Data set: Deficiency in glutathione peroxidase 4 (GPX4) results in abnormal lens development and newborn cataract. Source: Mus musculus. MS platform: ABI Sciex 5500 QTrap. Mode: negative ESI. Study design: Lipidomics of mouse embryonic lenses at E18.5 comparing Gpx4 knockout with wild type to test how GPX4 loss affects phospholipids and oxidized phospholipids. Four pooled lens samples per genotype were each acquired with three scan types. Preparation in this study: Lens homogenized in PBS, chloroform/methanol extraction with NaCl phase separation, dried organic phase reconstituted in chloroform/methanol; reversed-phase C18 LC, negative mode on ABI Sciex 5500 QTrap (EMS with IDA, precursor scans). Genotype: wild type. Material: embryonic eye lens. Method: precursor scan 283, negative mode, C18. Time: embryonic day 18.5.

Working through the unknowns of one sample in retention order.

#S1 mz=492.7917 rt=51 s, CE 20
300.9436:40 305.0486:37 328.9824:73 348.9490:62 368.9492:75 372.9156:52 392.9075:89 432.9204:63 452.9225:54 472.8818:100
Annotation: Reads as inorganic or metal-containing ion. Confidence 0.65.

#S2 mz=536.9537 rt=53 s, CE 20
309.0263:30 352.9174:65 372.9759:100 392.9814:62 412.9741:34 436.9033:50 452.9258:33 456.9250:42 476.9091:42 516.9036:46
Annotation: Reads as inorganic or metal-containing ion. Confidence 0.65.

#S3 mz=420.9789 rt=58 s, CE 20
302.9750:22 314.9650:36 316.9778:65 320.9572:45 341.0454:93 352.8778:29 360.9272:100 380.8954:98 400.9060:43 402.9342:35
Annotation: Reads as inorganic or metal-containing ion. Confidence 0.65.

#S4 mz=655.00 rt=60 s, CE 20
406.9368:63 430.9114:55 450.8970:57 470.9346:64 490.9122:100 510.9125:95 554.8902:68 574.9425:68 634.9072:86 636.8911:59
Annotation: Reads as inorganic or metal-containing ion. Confidence 0.65.

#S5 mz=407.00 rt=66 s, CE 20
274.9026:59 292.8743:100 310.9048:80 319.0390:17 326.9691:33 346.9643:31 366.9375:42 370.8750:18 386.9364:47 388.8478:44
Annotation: Reads as inorganic or metal-containing ion. Confidence 0.65.

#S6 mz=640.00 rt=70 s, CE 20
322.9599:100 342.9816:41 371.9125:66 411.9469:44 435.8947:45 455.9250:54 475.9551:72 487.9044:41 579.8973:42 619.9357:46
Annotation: Reads as inorganic or metal-containing ion. Confidence 0.65.

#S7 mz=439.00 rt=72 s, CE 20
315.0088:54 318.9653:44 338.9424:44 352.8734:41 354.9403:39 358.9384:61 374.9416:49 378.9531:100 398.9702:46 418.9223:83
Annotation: Reads as inorganic or metal-containing ion. Confidence 0.65.

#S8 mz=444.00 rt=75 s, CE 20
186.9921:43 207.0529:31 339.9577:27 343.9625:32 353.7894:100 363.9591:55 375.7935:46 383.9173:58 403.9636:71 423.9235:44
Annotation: Reads as inorganic or metal-containing ion. Confidence 0.65.

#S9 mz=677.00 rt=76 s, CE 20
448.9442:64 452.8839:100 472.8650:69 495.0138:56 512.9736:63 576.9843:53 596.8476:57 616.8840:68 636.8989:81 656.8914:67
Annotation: Reads as inorganic or metal-containing ion. Confidence 0.65.

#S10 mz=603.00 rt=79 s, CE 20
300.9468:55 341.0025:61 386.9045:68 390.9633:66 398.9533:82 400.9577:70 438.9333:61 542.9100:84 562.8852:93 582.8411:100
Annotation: Reads as inorganic or metal-containing ion. Confidence 0.65.

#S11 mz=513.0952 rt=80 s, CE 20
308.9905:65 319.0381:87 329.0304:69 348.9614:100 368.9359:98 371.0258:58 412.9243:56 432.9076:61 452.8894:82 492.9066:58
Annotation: Reads as inorganic or metal-containing ion. Confidence 0.65.

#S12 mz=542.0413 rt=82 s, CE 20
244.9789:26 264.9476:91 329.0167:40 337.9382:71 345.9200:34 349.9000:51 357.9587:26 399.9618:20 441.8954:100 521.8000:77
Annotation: Reads as inorganic or metal-containing ion. Confidence 0.65.

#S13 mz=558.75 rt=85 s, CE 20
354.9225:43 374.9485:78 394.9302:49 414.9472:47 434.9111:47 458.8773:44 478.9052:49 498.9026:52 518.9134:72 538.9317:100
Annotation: Reads as inorganic or metal-containing ion. Confidence 0.65.

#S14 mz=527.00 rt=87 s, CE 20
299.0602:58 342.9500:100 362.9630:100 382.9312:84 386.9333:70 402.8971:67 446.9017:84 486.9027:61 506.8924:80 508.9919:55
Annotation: Reads as inorganic or metal-containing ion. Confidence 0.65.

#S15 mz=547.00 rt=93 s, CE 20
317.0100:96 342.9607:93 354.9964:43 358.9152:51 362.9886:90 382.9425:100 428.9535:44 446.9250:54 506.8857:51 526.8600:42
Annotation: Reads as inorganic or metal-containing ion. Confidence 0.65.
